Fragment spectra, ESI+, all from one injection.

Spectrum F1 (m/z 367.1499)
84.0787	68
110.0710	215
118.0637	141 <C8H8N+>
120.0793	147
130.0642	362 <C9H8N+>
143.0762	170
144.0785	262
146.0593	392 <C9H8NO+>
156.0816	424
170.0614	178
172.0598	69 <C7H10NO4+>
182.0627	66
182.1000	78
188.0716	626
202.0893	90
218.0644	246 <C8H12NO6+>
229.0950	688 <C13H13N2O2+>
230.0973	162
258.1108	107 <C15H16NO3+>
276.1234	319 <C15H18NO4+>
303.1340	122 <C16H19N2O4+>
321.1463	99
331.1284	113 <C17H19N2O5+>
332.1130	404 <C17H18NO6+>
345.8557	84
349.1397	999 <C17H21N2O6+>
350.1462	82
367.1473	148 <C17H23N2O7+ (precursor)>
Result: [M+H]+ of C17H22N2O7; probably 1-beta-D-Glucopyranosyl-L-tryptophan, NC(Cc1cn(C2OC(CO)C(O)C(O)C2O)c2ccccc12)C(=O)O or a near isomer. Elutes at 0.8 min.
Chance of each structure for C17H22N2O7 [M+H]+: Tryptophan 2-C-mannoside, NC(Cc1c(C2OC(CO)C(O)C(O)C2O)[nH]c2ccccc12)C(=O)O, p=0.30 | 1-beta-D-Glucopyranosyl-L-tryptophan, NC(Cc1cn(C2OC(CO)C(O)C(O)C2O)c2ccccc12)C(=O)O, p=0.22 | O=C(O)C1Cc2c([nH]c3ccccc23)C(C(O)C(O)C(O)C(O)CO)N1, p=0.03 | something else, p=0.45

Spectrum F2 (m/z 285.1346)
82.0518	39
84.0816	97 <C5H10N+>
86.0960	27 <C5H12N+>
93.0460	30
106.0516	26
107.0658	27
110.0706	461 <C5H8N3+>
120.0817	124
125.0677	28
126.9516	32
129.1030	25
146.0618	50
147.1102	27
157.1064	32
166.0634	102 <C12H8N+>
167.0936	28
185.1121	52
186.1249	25
187.1285	35
188.0716	43
195.0950	27
209.1074	36 <C14H13N2+>
212.1174	123 <C13H14N3+>
224.0756	31
227.1122	41
255.1434	29
257.1409	93 <C14H17N4O+>
285.1362	999 <C15H17N4O2+ (precursor)>
Result: Ion C15H17N4O2+, likely [M+H]+ of C15H16N4O2; structure open. A better scan would help confirm this. Elutes at 0.8 min.
Chance of each structure for C15H16N4O2 [M+H]+: CYCLO(-HIS-PHE), O=C1NC(Cc2cnc[nH]2)C(=O)NC1Cc1ccccc1, p=0.27 | something else, p=0.73

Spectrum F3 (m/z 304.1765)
84.0770	27
86.0948	39
97.0241	30
98.0579	54
112.0861	20 <C5H10N3+>
120.0810	96
129.1010	91 <C6H13N2O+>
130.0664	48
130.0841	28
136.0608	159 <C5H6N5+>
145.0615	28
150.0588	55
157.1003	38 <C12H13+>
162.0977	21
171.0783	28
172.1099	62
175.0866	37 <C10H11N2O+>
188.0687	91
200.1175	21 <C12H14N3+>
217.1341	184 <C13H17N2O+>
218.1383	30
229.1487	21
245.1294	449 <C14H17N2O2+>
246.1291	28
259.0140	24
259.1594	24
287.1527	50
304.1760	999 <C15H22N5O2+ (precursor)>
Result: Tentatively N=C(N)NCCCC1NC(=O)C(Cc2ccccc2)NC1=O or a related isomer (C15H21N5O2, [M+H]+). Elutes at 0.8 min.
Chance of each structure for C15H21N5O2 [M+H]+: N=C(N)NCCCC1NC(=O)C(Cc2ccccc2)NC1=O, p=0.55 | something else, p=0.45

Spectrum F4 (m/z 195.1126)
84.0410	8
84.0806	7 <C5H10N+>
98.0601	136 <C5H8NO+>
112.0891	7
119.9548	6
133.0699	7
135.0461	7
150.0978	8
151.1235	12 <C9H15N2+>
153.9595	6
154.0763	12
154.1196	10
154.9635	5
176.0903	10
177.0066	9
178.0887	8
187.9698	8
191.7781	6
195.1122	999 <C10H15N2O2+ (precursor)>
Result: Ion formula probably C10H15N2O2+. Elutes at 0.9 min.

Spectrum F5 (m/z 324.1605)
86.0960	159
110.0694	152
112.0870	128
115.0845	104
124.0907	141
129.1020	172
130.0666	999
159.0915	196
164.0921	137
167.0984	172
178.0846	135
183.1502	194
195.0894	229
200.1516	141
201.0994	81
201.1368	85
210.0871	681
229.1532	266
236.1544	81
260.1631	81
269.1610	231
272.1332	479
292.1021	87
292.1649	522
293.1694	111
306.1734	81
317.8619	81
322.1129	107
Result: Ion formula probably C20H22NO3+. A better scan would help confirm this. Much of the strong signal is not assigned to this ion. Elutes at 0.9 min.

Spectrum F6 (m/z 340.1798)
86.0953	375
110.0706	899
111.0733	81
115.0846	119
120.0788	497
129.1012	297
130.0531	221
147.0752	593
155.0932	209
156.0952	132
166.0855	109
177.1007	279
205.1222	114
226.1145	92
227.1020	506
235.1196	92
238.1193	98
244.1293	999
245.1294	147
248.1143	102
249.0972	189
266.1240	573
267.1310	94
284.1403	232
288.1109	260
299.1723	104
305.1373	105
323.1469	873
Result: Small ions: 147.0752 C5H11N2O3+, 86.0953 C5H12N+. Commonly read as 86.0953 (leucine or isoleucine immonium), though other structures fit. No formula scored well. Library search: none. Elutes at 0.9 min.

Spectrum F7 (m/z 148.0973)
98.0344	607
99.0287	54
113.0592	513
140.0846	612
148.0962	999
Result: Ion formula probably C6H14NO3+. A better scan would help confirm this. Elutes at 0.9 min.

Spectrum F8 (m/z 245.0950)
120.0805	32
141.0649	142 <C6H9N2O2+>
147.0796	33
155.0810	32
197.0902	999 <C9H13N2O3+>
198.0939	124
245.0933	46 <C10H17N2O3S+ (precursor)>
Result: Ion C10H17N2O3S+, likely [M+H]+ of C10H16N2O3S; structure open. Likely class: Carboxylic acids and derivatives. A better scan would help confirm this. Elutes at 0.9 min.
Chance of each structure for C10H16N2O3S [M+H]+: CSCCC1NC(=O)C2CC(O)CN2C1=O, p=0.39 | CSCCC1N=C(O)C2CCC(O)N2C1=O (in silico), p=0.06 | CSCCC1NC(=O)C2C(O)CCN2C1=O (in silico), p=0.03 | something else, p=0.52

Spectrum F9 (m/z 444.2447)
84.0760	43
86.0967	43 <C5H12N+>
110.0687	45
130.0484	117
141.0652	35
147.0778	105 <C8H9N3+•>
172.0781	30
173.1235	53
201.2135	30
202.1252	34
205.0967	43 <C11H13N2O2+>
227.1015	55 <C10H15N2O4+>
244.1291	999 <C10H18N3O4+>
245.1302	92
357.2148	40
390.2017	32
416.2212	70
444.2431	56
Result: Ion C19H34N5O7+, likely [M+H]+ of C19H33N5O7; structure open. Elutes at 0.9 min.
Chance of each structure for C19H33N5O7 [M+H]+: CCC(C)C(NC(=O)C(N)CO)C(=O)N1CCCC1C(=O)NC(CCC(N)=O)C(=O)O (in silico), p=0.09 | CC(C)CC(NC(=O)C(N)CO)C(=O)N1CCCC1C(=O)NC(CCC(N)=O)C(=O)O (in silico), p=0.06 | something else, p=0.85

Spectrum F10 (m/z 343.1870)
84.0440	42 <C4H6NO+>
84.0756	37
86.0952	39 <C5H12N+>
102.0568	29
110.0699	34 <C5H8N3+>
113.0706	32 <C5H9N2O+>
115.0567	26
120.0805	41
130.0648	392 <C9H8N+>
136.0855	37 <C7H10N3+>
153.0716	40
155.0588	26 <C10H7N2+>
155.0812	256 <C7H11N2O2+>
156.0775	26 <C6H10N3O2+>
157.0739	34
170.0593	81 <C11H8NO+>
171.0661	31 <C9H7N4+>
171.0825	39
173.0933	49 <C10H11N3+•>
237.1352	27 <C11H17N4O2+>
242.1405	34
277.1165	27
284.1414	239
285.1426	61
309.1218	29
326.1612	89 <C17H20N5O2+>
341.0756	27
343.1885	999 <C17H23N6O2+ (precursor)>
Result: Tentatively NC(N)=NCCCC1NC(=O)C(Cc2c[nH]c3ccccc23)NC1=O or a related isomer (C17H22N6O2, [M+H]+). Likely class: Indoles and derivatives. A better scan would help confirm this. Elutes at 1.0 min.
Chance of each structure for C17H22N6O2 [M+H]+: NC(N)=NCCCC1NC(=O)C(Cc2c[nH]c3ccccc23)NC1=O, p=0.56 | something else, p=0.44

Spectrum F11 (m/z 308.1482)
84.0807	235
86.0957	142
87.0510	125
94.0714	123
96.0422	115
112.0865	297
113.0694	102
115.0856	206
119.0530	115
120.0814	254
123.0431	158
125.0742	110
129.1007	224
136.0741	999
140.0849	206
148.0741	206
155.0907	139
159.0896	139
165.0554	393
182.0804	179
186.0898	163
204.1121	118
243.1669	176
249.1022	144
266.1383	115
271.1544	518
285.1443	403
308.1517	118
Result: Ion formula probably C16H22NO5+. Elutes at 1.0 min.

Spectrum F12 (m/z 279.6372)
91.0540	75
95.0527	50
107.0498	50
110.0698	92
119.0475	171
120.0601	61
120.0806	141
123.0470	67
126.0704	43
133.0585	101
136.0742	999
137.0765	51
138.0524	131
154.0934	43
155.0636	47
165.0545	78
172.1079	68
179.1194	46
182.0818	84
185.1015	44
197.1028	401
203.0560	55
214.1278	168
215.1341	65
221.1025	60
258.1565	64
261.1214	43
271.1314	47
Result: No formula scored well. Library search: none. Elutes at 1.0 min.

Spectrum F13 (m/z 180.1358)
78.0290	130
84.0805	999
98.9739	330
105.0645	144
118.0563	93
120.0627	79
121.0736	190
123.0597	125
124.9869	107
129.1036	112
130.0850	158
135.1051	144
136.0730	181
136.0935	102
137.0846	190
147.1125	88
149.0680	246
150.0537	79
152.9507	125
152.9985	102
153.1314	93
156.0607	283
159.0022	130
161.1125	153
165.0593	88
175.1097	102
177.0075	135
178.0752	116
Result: Small ions: 84.0805 C5H10N+. Commonly read as 84.0805 (lysine or pipecolate immonium), though other structures fit. No formula scored well. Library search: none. Elutes at 1.0 min.

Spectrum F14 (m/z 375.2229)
86.0613	344
86.0960	806 <C5H12N+>
91.0550	290 <C7H7+>
116.0694	298 <C5H10NO2+>
120.0801	189
129.1023	378 <C6H13N2O+>
130.1054	214
136.0756	399 <C8H10NO+>
137.0698	180 <C7H9N2O+>
143.1158	164
157.0971	311 <C7H13N2O2+>
171.1113	428 <C8H15N2O2+>
185.0906	277 <C8H13N2O3+>
199.1809	659 <C11H23N2O+>
203.0961	336
205.1181	890 <C8H17N2O4+>
228.1834	180
233.1293	999 <C13H17N2O2+>
234.1315	281
235.1307	168 <C14H19O3+>
243.1895	218
261.1201	583
262.1405	189
279.1294	420 <C9H19N4O6+>
323.1353	172
365.1807	210
373.1411	210
373.2069	319
Result: Ion formula probably C16H31N4O6+. A better scan would help confirm this. Elutes at 1.1 min.
Chance of each structure for C16H30N4O6 [M+H]+: Lys-Ile-Asp, CCC(C)C(NC(=O)C(N)CCCCN)C(=O)NC(CC(=O)O)C(=O)O, p=0.10 | Leu-Lys-Asp, CC(C)CC(N)C(=O)NC(CCCCN)C(=O)NC(CC(=O)O)C(=O)O, p=0.04 | Ile-Lys-Asp, CCC(C)C(N)C(=O)NC(CCCCN)C(=O)NC(CC(=O)O)C(=O)O, p=0.03 | something else, p=0.83

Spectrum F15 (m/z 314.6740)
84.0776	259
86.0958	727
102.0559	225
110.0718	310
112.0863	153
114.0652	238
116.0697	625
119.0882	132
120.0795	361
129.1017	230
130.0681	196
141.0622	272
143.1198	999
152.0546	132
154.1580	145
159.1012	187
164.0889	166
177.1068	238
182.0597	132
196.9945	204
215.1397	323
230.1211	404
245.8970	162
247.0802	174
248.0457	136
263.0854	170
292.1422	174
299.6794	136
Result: Small ions: 114.0652 C4H8N3O+, 102.0559 C4H8NO2+, 86.0958 C5H12N+. Commonly read as 86.0958 (leucine or isoleucine immonium), though other structures fit. No formula scored well. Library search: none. Elutes at 1.1 min.

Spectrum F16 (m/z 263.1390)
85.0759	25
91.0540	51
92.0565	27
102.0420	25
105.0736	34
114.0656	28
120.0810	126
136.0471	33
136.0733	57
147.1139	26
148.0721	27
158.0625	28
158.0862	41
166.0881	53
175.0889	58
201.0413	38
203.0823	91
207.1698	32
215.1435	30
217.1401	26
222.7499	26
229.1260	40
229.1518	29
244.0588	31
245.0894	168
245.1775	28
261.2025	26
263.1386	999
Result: Ion formula probably C14H19N2O3+. Elutes at 1.1 min.

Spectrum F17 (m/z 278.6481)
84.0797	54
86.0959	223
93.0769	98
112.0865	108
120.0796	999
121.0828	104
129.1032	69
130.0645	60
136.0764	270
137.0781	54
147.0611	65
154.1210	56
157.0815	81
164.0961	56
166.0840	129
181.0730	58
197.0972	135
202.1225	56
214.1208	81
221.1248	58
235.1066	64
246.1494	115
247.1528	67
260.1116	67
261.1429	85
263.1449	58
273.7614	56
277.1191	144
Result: No formula scored well. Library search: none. Elutes at 1.2 min.

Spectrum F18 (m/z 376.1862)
86.0957	66 <C5H12N+>
116.0702	218 <C5H10NO2+>
129.1023	32
136.0754	211 <C8H10NO+>
137.0804	41
233.1283	999 <C13H17N2O2+>
234.1322	106
261.1221	567 <C14H17N2O3+>
262.1271	100
279.1361	222 <C17H17N3O+•>
376.1869	94 <C19H26N3O5+ (precursor)>
Result: [M+H]+ of C19H25N3O5; probably Pro-Tyr-Pro, O=C(NC(Cc1ccc(O)cc1)C(=O)N1CCCC1C(=O)O)C1CCCN1 or a near isomer. Elutes at 1.2 min.
Chance of each structure for C19H25N3O5 [M+H]+: Pro-Tyr-Pro, O=C(NC(Cc1ccc(O)cc1)C(=O)N1CCCC1C(=O)O)C1CCCN1, p=0.73 | something else, p=0.27

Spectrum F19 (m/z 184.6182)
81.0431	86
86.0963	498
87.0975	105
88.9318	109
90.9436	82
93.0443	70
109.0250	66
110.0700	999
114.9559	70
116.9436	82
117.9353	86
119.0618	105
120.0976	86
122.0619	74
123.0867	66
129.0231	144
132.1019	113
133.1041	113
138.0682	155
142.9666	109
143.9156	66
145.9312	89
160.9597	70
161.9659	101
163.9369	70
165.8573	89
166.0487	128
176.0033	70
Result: No formula scored well. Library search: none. Elutes at 1.2 min.

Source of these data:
Species named by the depositors: Homo sapiens
Instrument: maXis
Preparation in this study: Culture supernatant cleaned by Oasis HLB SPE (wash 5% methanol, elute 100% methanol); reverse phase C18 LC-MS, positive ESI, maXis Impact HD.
Run details: strain: Citrobacter sp. 30 2; extract: SPE, 100% methanol elution; material: culture supernatant; medium: reinforced clostridial medium; method: C18 reverse phase, positive ESI, maXis Impact HD; setting: aerobic
Title: HMP cultures full set
Keywords: bacteria, cultures, gut
